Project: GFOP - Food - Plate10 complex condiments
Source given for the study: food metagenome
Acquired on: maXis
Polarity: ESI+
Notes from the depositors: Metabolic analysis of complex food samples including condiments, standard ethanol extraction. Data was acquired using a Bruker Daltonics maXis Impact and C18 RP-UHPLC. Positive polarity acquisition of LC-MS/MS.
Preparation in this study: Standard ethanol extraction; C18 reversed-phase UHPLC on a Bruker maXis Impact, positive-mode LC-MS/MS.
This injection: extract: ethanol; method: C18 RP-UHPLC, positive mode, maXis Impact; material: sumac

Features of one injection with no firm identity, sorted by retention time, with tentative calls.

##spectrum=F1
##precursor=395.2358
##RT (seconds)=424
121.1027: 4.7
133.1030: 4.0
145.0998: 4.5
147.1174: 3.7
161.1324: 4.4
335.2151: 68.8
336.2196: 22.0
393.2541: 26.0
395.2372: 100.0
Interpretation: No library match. Formula: undetermined. Precursor loses C2H4O2 to 335.2151. Small ions: 161.1324 C12H17+, 147.1174 C11H15+.

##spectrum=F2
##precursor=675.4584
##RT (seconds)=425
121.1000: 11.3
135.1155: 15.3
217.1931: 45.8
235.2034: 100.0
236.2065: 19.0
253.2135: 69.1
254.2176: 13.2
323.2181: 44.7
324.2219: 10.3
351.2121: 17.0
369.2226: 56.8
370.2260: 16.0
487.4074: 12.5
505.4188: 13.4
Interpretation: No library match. Formula: undetermined.

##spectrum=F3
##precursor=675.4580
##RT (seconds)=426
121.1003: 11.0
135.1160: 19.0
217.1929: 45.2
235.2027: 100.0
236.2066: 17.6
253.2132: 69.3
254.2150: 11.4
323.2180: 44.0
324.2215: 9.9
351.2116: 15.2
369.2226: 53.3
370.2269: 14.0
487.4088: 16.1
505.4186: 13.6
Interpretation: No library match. Formula: undetermined. Small ions: 135.1160 C10H15+, 121.1003 C9H13+.

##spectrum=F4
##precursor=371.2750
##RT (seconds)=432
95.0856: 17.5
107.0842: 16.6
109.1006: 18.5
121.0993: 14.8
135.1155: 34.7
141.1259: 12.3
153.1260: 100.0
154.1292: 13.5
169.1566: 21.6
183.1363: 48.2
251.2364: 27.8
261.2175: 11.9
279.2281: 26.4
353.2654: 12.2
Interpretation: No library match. Formula: undetermined. Precursor loses H2O to 353.2654. Small ions: 109.1006 C8H13+, 95.0856 C7H11+.

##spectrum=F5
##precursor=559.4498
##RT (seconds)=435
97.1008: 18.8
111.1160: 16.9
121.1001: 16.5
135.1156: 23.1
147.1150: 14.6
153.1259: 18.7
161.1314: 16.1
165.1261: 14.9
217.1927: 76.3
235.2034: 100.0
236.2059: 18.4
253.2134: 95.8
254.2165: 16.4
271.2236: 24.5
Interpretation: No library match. Formula: undetermined. Small ions: 111.1160 C8H15+, 97.1008 C7H13+.

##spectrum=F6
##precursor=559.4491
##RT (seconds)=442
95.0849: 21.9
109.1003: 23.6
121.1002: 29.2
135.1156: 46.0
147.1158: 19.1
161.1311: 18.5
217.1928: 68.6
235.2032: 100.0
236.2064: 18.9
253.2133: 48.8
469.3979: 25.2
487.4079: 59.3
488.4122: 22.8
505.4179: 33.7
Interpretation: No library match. Formula: undetermined. Precursor loses 3 H2O to 505.4179. Small ions: 109.1003 C8H13+, 95.0849 C7H11+.

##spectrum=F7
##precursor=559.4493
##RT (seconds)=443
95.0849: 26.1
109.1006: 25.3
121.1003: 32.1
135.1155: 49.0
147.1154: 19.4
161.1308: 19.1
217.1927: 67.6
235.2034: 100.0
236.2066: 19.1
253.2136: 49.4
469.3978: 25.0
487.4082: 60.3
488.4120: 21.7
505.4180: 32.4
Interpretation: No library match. Formula: undetermined. Precursor loses 3 H2O to 505.4180. Small ions: 121.1003 C9H13+, 109.1006 C8H13+, 95.0849 C7H11+.

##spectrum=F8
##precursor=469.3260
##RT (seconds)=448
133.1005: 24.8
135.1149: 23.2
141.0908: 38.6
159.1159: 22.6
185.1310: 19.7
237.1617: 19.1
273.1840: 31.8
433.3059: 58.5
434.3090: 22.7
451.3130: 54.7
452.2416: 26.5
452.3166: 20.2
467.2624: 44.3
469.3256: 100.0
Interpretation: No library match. Formula: undetermined. Precursor loses H2O to 451.3130, 2 H2O to 433.3059. Small ions: 159.1159 C12H15+, 133.1005 C10H13+.

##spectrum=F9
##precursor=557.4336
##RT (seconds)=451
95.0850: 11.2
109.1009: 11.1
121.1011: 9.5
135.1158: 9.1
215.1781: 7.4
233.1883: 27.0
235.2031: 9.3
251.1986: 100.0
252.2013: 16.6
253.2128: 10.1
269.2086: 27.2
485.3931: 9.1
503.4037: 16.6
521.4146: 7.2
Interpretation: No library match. Formula: undetermined. Precursor loses 3 H2O to 503.4037. Small ions: 121.1011 C9H13+, 109.1009 C8H13+, 95.0850 C7H11+.

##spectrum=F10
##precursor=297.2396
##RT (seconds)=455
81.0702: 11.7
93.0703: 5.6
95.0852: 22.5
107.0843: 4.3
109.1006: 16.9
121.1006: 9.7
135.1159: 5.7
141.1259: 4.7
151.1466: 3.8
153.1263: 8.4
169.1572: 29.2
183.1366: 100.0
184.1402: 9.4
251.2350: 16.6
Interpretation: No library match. Formula: undetermined. Precursor loses CH2O2 to 251.2350. Small ions: 135.1159 C10H15+, 95.0852 C7H11+, 93.0703 C7H9+, 81.0702 C6H9+.

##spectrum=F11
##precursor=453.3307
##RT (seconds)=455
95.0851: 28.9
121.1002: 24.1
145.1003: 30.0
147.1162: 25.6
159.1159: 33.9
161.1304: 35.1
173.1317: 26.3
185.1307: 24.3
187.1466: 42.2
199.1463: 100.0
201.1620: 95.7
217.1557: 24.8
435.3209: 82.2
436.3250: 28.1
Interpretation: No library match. Tentative formulas, best first: C23H46N2NaO5+ 0.23. Precursor loses H2O to 435.3209. Small ions: 173.1317 C13H17+, 159.1159 C12H15+, 147.1162 C11H15+, 145.1003 C11H13+, 121.1002 C9H13+, 95.0851 C7H11+.

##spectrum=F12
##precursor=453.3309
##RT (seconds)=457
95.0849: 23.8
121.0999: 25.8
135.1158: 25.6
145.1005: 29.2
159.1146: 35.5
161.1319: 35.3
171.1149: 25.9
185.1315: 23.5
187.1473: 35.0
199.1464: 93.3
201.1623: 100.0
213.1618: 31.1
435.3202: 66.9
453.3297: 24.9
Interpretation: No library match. Formula: undetermined. Precursor loses H2O to 435.3202. Small ions: 161.1319 C12H17+, 145.1005 C11H13+, 95.0849 C7H11+.

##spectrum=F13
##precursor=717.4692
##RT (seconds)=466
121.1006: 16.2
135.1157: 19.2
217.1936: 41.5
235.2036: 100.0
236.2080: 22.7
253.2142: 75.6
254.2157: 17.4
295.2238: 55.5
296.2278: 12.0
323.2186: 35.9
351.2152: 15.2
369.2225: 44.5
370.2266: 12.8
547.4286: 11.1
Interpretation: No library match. Formula: undetermined. Small ions: 121.1006 C9H13+.

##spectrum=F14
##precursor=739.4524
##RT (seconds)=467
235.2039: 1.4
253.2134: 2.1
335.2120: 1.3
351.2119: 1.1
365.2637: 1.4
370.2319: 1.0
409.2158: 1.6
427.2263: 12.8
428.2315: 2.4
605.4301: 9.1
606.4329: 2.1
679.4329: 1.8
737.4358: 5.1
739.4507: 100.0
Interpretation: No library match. Formula: undetermined. Precursor loses C2H4O2 to 679.4329.

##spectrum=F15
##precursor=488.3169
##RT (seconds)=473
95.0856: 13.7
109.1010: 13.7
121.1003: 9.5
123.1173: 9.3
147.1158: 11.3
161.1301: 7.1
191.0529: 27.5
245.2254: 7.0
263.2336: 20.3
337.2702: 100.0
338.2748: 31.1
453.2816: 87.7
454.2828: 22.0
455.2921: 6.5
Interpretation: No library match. Formula: undetermined. Small ions: 123.1173 C9H15+, 121.1003 C9H13+, 109.1010 C8H13+, 95.0856 C7H11+.

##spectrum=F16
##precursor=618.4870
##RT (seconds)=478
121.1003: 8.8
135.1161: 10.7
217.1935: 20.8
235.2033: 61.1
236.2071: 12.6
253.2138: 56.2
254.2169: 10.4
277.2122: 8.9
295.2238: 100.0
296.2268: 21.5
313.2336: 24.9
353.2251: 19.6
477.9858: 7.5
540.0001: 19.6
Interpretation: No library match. Formula: undetermined. Small ions: 135.1161 C10H15+, 121.1003 C9H13+.

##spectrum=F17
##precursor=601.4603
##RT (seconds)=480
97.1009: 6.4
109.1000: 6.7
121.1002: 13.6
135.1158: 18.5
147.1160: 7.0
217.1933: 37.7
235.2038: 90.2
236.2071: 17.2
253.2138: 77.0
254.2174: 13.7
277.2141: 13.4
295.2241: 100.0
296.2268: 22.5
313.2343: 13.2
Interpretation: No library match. Formula: undetermined. Small ions: 147.1160 C11H15+, 121.1002 C9H13+, 97.1009 C7H13+.

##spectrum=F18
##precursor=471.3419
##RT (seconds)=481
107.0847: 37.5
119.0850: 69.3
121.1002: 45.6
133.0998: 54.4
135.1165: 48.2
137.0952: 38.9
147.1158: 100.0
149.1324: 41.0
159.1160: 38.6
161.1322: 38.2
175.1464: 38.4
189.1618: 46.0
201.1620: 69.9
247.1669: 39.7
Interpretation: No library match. Formula: undetermined. Small ions: 161.1322 C12H17+, 159.1160 C12H15+, 149.1324 C11H17+, 135.1165 C10H15+, 121.1002 C9H13+, 119.0850 C9H11+, 107.0847 C8H11+.

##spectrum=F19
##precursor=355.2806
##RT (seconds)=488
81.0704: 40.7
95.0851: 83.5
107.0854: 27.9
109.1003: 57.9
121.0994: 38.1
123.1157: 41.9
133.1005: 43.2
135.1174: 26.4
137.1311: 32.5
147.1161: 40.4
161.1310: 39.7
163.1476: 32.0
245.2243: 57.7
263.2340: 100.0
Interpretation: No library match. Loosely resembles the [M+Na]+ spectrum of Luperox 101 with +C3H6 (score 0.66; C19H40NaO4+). Formula: undetermined. Small ions: 147.1161 C11H15+, 135.1174 C10H15+, 133.1005 C10H13+, 109.1003 C8H13+, 107.0854 C8H11+, 95.0851 C7H11+, 81.0704 C6H9+.

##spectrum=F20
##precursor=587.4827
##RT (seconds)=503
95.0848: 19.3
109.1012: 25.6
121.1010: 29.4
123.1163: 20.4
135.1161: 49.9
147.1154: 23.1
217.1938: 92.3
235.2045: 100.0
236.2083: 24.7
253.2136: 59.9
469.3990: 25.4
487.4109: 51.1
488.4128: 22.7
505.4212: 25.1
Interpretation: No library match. Formula: undetermined. Small ions: 135.1161 C10H15+, 123.1163 C9H15+, 121.1010 C9H13+, 109.1012 C8H13+, 95.0848 C7H11+.

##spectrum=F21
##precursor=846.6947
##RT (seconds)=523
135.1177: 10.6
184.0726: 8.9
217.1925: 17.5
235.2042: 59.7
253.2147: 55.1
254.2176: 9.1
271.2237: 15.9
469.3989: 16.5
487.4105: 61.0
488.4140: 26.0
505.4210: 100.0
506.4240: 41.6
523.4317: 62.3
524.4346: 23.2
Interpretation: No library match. Formula: undetermined. Small ions: 135.1177 C10H15+.

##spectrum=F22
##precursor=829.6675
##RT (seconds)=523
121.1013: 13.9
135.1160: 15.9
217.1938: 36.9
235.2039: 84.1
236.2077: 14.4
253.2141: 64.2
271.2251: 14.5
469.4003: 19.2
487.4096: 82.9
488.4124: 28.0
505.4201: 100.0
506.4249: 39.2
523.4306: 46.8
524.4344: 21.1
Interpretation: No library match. Formula: undetermined. Small ions: 135.1160 C10H15+, 121.1013 C9H13+.

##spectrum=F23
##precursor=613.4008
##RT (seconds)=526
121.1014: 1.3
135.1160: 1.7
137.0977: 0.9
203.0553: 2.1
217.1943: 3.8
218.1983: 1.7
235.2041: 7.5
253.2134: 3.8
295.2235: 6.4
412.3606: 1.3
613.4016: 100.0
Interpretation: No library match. Formula: undetermined. Small ions: 135.1160 C10H15+, 121.1014 C9H13+.

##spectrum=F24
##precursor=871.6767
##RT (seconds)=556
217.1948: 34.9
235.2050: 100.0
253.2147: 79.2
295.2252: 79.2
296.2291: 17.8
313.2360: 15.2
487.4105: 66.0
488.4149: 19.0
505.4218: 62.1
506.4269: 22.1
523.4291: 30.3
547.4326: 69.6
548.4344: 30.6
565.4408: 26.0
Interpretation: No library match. Formula: undetermined.

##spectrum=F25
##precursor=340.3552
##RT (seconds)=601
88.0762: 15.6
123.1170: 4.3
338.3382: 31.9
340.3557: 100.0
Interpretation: Ion formula C22H46NO+; adduct and structure open. This scan alone may not settle the call.

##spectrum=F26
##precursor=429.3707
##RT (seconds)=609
137.0963: 7.8 "C9H13O+"
149.0939: 5.3
163.1121: 12.5 "C11H15O+"
164.0833: 19.7 "C10H12O2+•"
165.0914: 100.0 "C10H13O2+"
166.0940: 12.2
177.0894: 7.7
177.1264: 4.7 "C12H17O+"
191.1056: 16.0 "C12H15O2+"
205.1199: 11.1
219.1356: 8.2
233.1575: 4.4
411.3596: 4.1 "C29H47O+ loss of H2O"
429.3707: 18.4 "C29H49O2+ precursor"
Interpretation: Likely formula C29H48O2 ([M+H]+, ion C29H49O2+). Likely class: Prenol lipids.
Structure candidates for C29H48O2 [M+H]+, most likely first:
  C=C(C)CCCC(C)CCCC(C)CCCC1(C)CCc2c(C)c(O)c(C)c(C)c2O1, p=30%
  C=C(C)C(CCC(C)CCCC(C)C)CCC1(C)CCc2c(C)c(O)c(C)c(C)c2O1, p=3%
  something else, p=67%

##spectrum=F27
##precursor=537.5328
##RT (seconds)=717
281.2946: 15.0 "C18H37N2+"
282.1852: 1.3
282.2779: 100.0 "C18H36NO+"
283.2822: 28.4
284.2860: 1.6
299.3043: 25.6 "C18H39N2O+"
300.3042: 5.2
310.3022: 1.2
381.7965: 1.2
537.5284: 3.5 "C34H69N2O2+ precursor"
Interpretation: [M+H]+ of C34H68N2O2; a weak lead is N-[2-(hexadecanoylamino)ethyl]hexadecanamide, CCCCCCCCCCCCCCCC(=O)NCCNC(=O)CCCCCCCCCCCCCCC or something close to it.
Structure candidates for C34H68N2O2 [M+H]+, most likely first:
  N-[2-(hexadecanoylamino)ethyl]hexadecanamide, CCCCCCCCCCCCCCCC(=O)NCCNC(=O)CCCCCCCCCCCCCCC, p=68%
  something else, p=32%

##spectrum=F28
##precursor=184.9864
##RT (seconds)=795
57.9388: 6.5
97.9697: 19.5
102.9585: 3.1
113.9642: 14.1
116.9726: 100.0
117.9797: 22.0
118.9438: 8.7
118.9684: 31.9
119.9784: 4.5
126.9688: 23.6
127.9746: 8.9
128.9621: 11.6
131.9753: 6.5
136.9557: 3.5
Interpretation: Likely inorganic or metal-containing ion.

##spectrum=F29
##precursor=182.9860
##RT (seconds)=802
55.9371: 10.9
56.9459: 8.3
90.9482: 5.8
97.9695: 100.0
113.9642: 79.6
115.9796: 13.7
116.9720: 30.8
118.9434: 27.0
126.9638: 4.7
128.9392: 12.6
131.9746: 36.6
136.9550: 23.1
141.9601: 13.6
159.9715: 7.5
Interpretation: Likely inorganic or metal-containing ion.
